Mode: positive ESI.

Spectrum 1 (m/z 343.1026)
(81.0337,10) "C5H5O+"
(85.0285,3)
(99.0439,5) "C5H7O2+"
(109.0284,6) "C6H5O2+"
(140.0468,9)
(155.0700,6) "C8H11O3+ (C7H8O6 lost)"
(181.0496,100) "C9H9O4+ (C6H10O5 lost)"
(183.1018,5) "C10H15O3+ (C5H4O6 lost)"
(224.0236,3)
(325.0909,9) "C15H17O8+ (H2O lost)"
Assignment: [M+H-H2O]+ of C15H20O10; a weak lead is COc1cc(C(=O)OCC2OC(O)C(O)C(O)C2O)cc(OC)c1O or something close to it. Likely class: Tannins. Eluted at 97 s.
Possible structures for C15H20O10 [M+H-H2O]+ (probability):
  0.35 COc1cc(C(=O)OCC2OC(O)C(O)C(O)C2O)cc(OC)c1O
  0.05 Benzoic acid + 1O, 2MeO, O-Hex, COc1cc(C(=O)OC2OC(CO)C(O)C(O)C2O)cc(OC)c1O
  0.60 other

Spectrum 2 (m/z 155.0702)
(72.9374,61)
(95.0492,70) "C6H7O+ (C2H4O2 lost)"
(97.0648,47) "C6H9O+ (C2H2O2 lost)"
(99.0441,61) "C5H7O2+ (C3H4O lost)"
(109.0648,56) "C7H9O+ (CH2O2 lost)"
(113.9638,92)
(127.0390,100) "C6H7O3+ (C2H4 lost)"
(131.9743,51)
(140.0468,45) "C7H8O3+•"
(155.0703,51) "C8H11O3+ precursor"
Assignment: C8H11O3+; most likely C8H10O3 as [M+H]+. No structure assigned. Eluted at 101 s.

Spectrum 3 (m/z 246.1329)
(71.0859,5) "C5H11+ (C6H9NO5 lost)"
(81.0702,4) "C6H9+ (C5H11NO5 lost)"
(83.0499,5) "C5H7O+ (C6H13NO4 lost)"
(86.0238,34) "C3H4NO2+ (C8H16O3 lost)"
(102.0549,6) "C4H8NO2+ (C7H12O3 lost)"
(104.0349,7) "C3H6NO3+ (C8H14O2 lost)"
(132.0292,100) "C4H6NO4+ (C7H14O lost)"
(147.0810,4) "C10H11O+ (CH9NO4 lost)"
(187.1120,4)
(203.1066,4)
Assignment: C11H20NO5+; most likely C11H19NO5 as [M+H]+. No structure assigned. Likely class: Carboxylic acids and derivatives. Eluted at 107 s.
Possible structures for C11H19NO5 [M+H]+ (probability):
  0.11 CCCCCC(=O)CC(NCC(=O)O)C(=O)O (in silico)
  0.89 other

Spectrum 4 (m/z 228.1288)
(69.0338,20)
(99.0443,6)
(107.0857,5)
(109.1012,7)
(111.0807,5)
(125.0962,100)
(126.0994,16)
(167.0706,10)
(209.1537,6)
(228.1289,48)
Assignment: Unknown. Eluted at 109 s.

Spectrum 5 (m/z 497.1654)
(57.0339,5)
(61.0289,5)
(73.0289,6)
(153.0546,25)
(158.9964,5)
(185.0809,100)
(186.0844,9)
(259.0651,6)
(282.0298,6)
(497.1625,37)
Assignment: Fragments with one fitting formula: 153.0546 C8H9O3+, 73.0289 C3H5O2+, 57.0339 C3H5O+. Eluted at 120 s.

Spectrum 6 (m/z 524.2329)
(73.0287,6) "C3H5O2+"
(85.0285,11) "C4H5O2+"
(153.0549,11) "C8H9O3+"
(163.0754,21) "C10H11O2+"
(167.0703,39) "C9H11O3+"
(185.0809,100) "C9H13O4+"
(186.0841,9)
(195.1017,21) "C11H15O3+"
(213.1123,78) "C11H17O4+"
(214.1154,6)
Assignment: C22H38NO13+; most likely C22H34O13 as [M+NH4]+. No structure assigned. Likely class: Organooxygen compounds. A better scan would help confirm this. Eluted at 123 s.

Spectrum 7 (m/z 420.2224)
(85.0284,15) "C4H5O2+"
(91.0543,35) "C7H7+"
(97.0286,18) "C5H5O2+"
(104.1070,17) "C5H14NO+"
(145.0493,8) "C6H9O4+"
(167.0705,34) "C9H11O3+"
(185.0810,8) "C9H13O4+"
(217.0146,6)
(219.0655,100) "C12H11O4+"
(249.0761,10)
Assignment: Tentative composition C19H34NO9+. Eluted at 128 s.

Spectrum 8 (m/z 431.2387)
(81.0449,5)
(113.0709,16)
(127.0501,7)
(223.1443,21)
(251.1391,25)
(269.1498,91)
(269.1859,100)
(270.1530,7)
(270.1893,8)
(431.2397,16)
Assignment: Losses from the precursor: C6H10O5 to 269.1859. Fragments with one fitting formula: 127.0501 C5H7N2O2+, 113.0709 C5H9N2O+, 81.0449 C4H5N2+. Tentative formulas, best first: C20H35N2O8+, score 0.39. Eluted at 137 s.

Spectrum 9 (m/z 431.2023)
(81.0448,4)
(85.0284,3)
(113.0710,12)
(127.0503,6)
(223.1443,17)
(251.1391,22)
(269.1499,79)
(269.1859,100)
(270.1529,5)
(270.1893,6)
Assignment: Losses from the precursor: C6H10O5 to 269.1499, C6H12O6 to 251.1391. Fragments with one fitting formula: 127.0503 C5H7N2O2+, 113.0710 C5H9N2O+. Eluted at 138 s.

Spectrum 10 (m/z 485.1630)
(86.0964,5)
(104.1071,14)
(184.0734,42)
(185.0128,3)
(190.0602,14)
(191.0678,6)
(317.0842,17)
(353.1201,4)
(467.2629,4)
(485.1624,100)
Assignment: Losses from the precursor: C5H8O4 to 353.1201. Fragments with one fitting formula: 104.1071 C5H14NO+, 86.0964 C5H12N+. Eluted at 160 s.

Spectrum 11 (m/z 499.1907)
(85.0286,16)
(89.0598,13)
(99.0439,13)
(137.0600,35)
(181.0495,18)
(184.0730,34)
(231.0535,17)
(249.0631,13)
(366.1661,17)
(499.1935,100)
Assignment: Fragments with one fitting formula: 137.0600 C8H9O2+, 99.0439 C5H7O2+, 89.0598 C4H9O2+, 85.0286 C4H5O2+. Eluted at 163 s.

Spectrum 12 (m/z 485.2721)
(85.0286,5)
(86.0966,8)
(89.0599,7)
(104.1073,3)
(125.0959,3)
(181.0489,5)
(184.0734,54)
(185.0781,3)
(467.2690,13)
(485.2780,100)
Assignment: Fragments with one fitting formula: 104.1073 C5H14NO+, 89.0599 C4H9O2+, 86.0966 C5H12N+, 85.0286 C4H5O2+. Eluted at 171 s.

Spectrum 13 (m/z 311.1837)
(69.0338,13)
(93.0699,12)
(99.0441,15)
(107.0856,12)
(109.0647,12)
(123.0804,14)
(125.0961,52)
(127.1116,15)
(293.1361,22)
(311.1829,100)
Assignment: Fragments with one fitting formula: 127.1116 C8H15O+, 109.0647 C7H9O+, 107.0856 C8H11+, 99.0441 C5H7O2+, 93.0699 C7H9+, 69.0338 C4H5O+. Eluted at 174 s.

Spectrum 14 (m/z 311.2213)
(69.0338,21) "C4H5O+"
(99.0440,19) "C5H7O2+"
(107.0855,17) "C8H11+"
(109.0648,15) "C7H9O+"
(125.0599,20) "C7H9O2+ (C11H22O2 lost)"
(125.0961,76)
(211.0754,30)
(223.0944,19)
(237.0912,100)
(293.1359,46)
Assignment: Composition C18H31O4+; not identified further. Eluted at 177 s.

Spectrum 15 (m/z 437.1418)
(137.0597,6) "C8H9O2+"
(167.0699,5) "C9H11O3+"
(172.1336,4)
(181.0497,6) "C9H9O4+"
(233.0809,5) "C13H13O4+"
(234.0839,5)
(293.0976,6)
(375.1414,17) "C18H24NaO7+ (CH2O3 lost)"
(377.1205,5) "C17H22NaO8+ (C2H4O2 lost)"
(437.1424,100) "C19H26NaO10+ precursor"
Assignment: Tentative composition C19H26NaO10+. Eluted at 181 s.

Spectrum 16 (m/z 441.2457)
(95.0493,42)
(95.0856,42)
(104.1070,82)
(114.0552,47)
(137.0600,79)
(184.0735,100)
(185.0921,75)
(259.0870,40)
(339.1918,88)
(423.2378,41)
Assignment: Fragments with one fitting formula: 137.0600 C8H9O2+, 114.0552 C5H8NO2+, 104.1070 C5H14NO+, 95.0856 C7H11+, 95.0493 C6H7O+. Eluted at 181 s.

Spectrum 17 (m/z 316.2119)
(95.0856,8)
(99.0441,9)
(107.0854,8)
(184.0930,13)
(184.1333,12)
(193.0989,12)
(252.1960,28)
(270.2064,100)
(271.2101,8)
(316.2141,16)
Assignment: Losses from the precursor: CH2O2 to 270.2064, CH2O2 + H2O to 252.1960. Tentative formulas, best first: C16H30NO5+, score 0.88. If right, neutral C16H29NO5, [M+H]+. If C16H30NO5+: fragments: 270.2064 C15H28NO3+, 252.1960 C15H26NO2+, 184.1333 C10H18NO2+, 107.0854 C8H11+, 99.0441 C5H7O2+, 95.0856 C7H11+. Eluted at 183 s.

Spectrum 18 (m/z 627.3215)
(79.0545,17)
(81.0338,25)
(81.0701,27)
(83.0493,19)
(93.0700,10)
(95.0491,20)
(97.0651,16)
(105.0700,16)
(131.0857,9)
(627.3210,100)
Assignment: Fragments with one fitting formula: 131.0857 C10H11+, 105.0700 C8H9+, 97.0651 C6H9O+, 95.0491 C6H7O+, 93.0700 C7H9+, 83.0493 C5H7O+, 81.0701 C6H9+, 81.0338 C5H5O+, 79.0545 C6H7+. Eluted at 184 s.

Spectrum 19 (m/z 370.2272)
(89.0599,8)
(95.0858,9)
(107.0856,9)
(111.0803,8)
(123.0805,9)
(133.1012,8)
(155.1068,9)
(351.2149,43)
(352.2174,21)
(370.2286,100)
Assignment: Fragments with one fitting formula: 155.1068 C9H15O2+, 133.1012 C10H13+, 111.0803 C7H11O+, 107.0856 C8H11+, 95.0858 C7H11+, 89.0599 C4H9O2+. Eluted at 189 s.

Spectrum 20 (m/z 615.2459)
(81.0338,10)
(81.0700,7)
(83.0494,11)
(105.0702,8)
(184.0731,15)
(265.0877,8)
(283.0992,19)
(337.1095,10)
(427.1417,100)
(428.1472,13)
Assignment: Fragments with one fitting formula: 105.0702 C8H9+, 83.0494 C5H7O+, 81.0700 C6H9+, 81.0338 C5H5O+. Eluted at 196 s.

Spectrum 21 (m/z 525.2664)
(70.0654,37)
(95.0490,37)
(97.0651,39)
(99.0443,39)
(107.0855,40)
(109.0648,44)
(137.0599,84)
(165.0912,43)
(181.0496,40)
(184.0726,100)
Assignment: Fragments with one fitting formula: 109.0648 C7H9O+, 107.0855 C8H11+, 99.0443 C5H7O2+, 97.0651 C6H9O+, 95.0490 C6H7O+, 70.0654 C4H8N+. Eluted at 197 s.

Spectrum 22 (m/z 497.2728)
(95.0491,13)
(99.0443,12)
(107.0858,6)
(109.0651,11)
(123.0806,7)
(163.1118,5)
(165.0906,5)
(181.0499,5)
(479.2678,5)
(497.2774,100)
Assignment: Fragments with one fitting formula: 163.1118 C11H15O+, 109.0651 C7H9O+, 107.0858 C8H11+, 99.0443 C5H7O2+, 95.0491 C6H7O+. Eluted at 200 s.

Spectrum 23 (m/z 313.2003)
(71.0495,39) "C4H7O+"
(86.0603,45)
(125.0598,42) "C7H9O2+ (C10H20O3 lost)"
(127.1117,52) "C8H15O+ (C9H14O4 lost)"
(139.0755,60) "C8H11O2+ (C9H18O3 lost)"
(151.0393,51) "C8H7O3+ (C9H22O2 lost)"
(151.0756,65) "C9H11O2+ (C8H18O3 lost)"
(156.1020,100)
(191.1067,37)
(277.1794,44) "C17H25O3+ (2 H2O lost)"
Assignment: Composition C17H29O5+; not identified further. Another ion of the same compound would help confirm this. Eluted at 213 s.

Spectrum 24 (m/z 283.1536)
(99.0441,36) "C5H7O2+ (C10H16O3 lost)"
(101.0598,21) "C5H9O2+ (C10H14O3 lost)"
(109.0648,28) "C7H9O+ (C8H14O4 lost)"
(111.0680,59)
(112.0759,100)
(205.1225,25) "C13H17O2+ (C2H6O3 lost)"
(223.1329,31) "C13H19O3+ (C2H4O2 lost)"
(247.1329,27) "C15H19O3+ (2 H2O lost)"
(265.1427,45) "C15H21O4+ (H2O lost)"
(283.1509,25) "C15H23O5+ precursor"
Assignment: C15H23O5+; most likely C15H22O5 as [M+H]+. No structure assigned. Eluted at 214 s.

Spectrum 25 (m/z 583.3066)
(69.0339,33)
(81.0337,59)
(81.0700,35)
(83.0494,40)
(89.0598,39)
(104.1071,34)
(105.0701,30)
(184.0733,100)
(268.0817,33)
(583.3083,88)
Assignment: Fragments with one fitting formula: 105.0701 C8H9+, 104.1071 C5H14NO+, 89.0598 C4H9O2+, 83.0494 C5H7O+, 81.0700 C6H9+, 81.0337 C5H5O+, 69.0339 C4H5O+. Eluted at 216 s.

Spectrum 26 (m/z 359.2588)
(55.0548,40) "C4H7+"
(83.0857,100) "C6H11+"
(101.0597,57) "C5H9O2+"
(107.0857,37) "C8H11+"
(111.0442,67) "C6H7O2+"
(111.0806,73) "C7H11O+"
(129.0547,48) "C6H9O3+"
(135.0805,41)
(175.0967,61)
(189.1275,62) "C13H17O+ (C10H18O2 lost)"
Assignment: Tentative composition C23H35O3+. Eluted at 216 s.

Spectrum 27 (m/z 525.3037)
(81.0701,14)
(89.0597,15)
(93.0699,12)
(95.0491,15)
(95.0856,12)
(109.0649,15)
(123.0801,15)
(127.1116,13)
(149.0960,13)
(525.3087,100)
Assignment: Fragments with one fitting formula: 149.0960 C10H13O+, 127.1116 C8H15O+, 109.0649 C7H9O+, 95.0856 C7H11+, 95.0491 C6H7O+, 93.0699 C7H9+, 89.0597 C4H9O2+, 81.0701 C6H9+. Tentative formulas, best first: C28H45O9+, score 0.31. Eluted at 221 s.

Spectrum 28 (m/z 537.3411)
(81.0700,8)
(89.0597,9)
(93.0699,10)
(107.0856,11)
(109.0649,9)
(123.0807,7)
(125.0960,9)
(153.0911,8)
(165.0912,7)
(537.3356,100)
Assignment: Tentative formulas, best first: C30H49O8+, score 0.84. If C30H49O8+: fragment formulas: 165.0912 C10H13O2+, 153.0911 C9H13O2+, 109.0649 C7H9O+, 107.0856 C8H11+, 93.0699 C7H9+, 81.0700 C6H9+. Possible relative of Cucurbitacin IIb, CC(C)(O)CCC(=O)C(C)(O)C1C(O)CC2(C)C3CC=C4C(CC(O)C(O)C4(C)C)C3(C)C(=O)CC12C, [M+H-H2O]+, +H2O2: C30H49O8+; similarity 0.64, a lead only. Eluted at 222 s.

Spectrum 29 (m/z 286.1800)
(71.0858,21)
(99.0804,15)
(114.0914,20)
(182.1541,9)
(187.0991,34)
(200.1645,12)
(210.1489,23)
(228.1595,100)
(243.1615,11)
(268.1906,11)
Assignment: Fragments with one fitting formula: 114.0914 C6H12NO+, 99.0804 C6H11O+, 71.0858 C5H11+. Eluted at 227 s.

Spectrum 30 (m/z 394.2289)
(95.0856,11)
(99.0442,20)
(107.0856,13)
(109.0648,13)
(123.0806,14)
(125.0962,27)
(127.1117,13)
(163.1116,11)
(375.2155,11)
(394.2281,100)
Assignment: Fragments with one fitting formula: 163.1116 C11H15O+, 127.1117 C8H15O+, 109.0648 C7H9O+, 107.0856 C8H11+, 99.0442 C5H7O2+, 95.0856 C7H11+. Eluted at 238 s.

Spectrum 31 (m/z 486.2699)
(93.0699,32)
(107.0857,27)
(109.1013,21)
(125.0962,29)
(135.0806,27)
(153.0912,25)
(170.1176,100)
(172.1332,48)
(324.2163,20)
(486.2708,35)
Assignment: Losses from the precursor: C6H10O5 to 324.2163. Tentative formulas, best first: C24H40NO9+, score 0.75. If C24H40NO9+: peaks explained: 324.2163 C18H30NO4+, 172.1332 C9H18NO2+, 170.1176 C9H16NO2+, 153.0912 C9H13O2+, 109.1013 C8H13+, 107.0857 C8H11+, 93.0699 C7H9+. Eluted at 243 s.

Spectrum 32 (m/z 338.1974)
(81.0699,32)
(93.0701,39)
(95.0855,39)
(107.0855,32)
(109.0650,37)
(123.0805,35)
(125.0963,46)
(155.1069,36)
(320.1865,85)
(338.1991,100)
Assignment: Losses from the precursor: H2O to 320.1865. Fragments with one fitting formula: 155.1069 C9H15O2+, 109.0650 C7H9O+, 107.0855 C8H11+, 95.0855 C7H11+, 93.0701 C7H9+, 81.0699 C6H9+. Eluted at 244 s.

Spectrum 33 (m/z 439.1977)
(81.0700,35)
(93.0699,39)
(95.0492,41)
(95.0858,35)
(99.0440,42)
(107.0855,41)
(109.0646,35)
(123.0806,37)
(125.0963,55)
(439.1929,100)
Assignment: Fragments with one fitting formula: 109.0646 C7H9O+, 107.0855 C8H11+, 99.0440 C5H7O2+, 95.0858 C7H11+, 95.0492 C6H7O+, 93.0699 C7H9+, 81.0700 C6H9+. Tentative formulas, best first: C23H27N4O5+, score 0.25. Eluted at 245 s.

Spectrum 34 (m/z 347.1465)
(57.0339,1) "C3H5O+"
(105.0335,7) "C7H5O+"
(107.0853,2) "C8H11+"
(109.0649,1) "C7H9O+"
(135.0807,2)
(163.0757,1) "C10H11O2+ (C7H13NaO4 lost)"
(261.0100,4)
(301.0409,2)
(319.0520,2)
(347.1468,100) "C17H24NaO6+ precursor"
Assignment: C17H24NaO6+; most likely C17H24O6 as [M+Na]+. No structure assigned. Eluted at 260 s.

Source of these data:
MS platform: Q Exactive
Study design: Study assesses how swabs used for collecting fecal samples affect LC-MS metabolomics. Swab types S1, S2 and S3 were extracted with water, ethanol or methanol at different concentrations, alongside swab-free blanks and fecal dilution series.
Run type: blank
Method: C18 RP-UHPLC Q Exactive positive
Title: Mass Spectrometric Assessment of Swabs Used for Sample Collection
Tags: Swab, metabolomics, GNPS, feces
Repository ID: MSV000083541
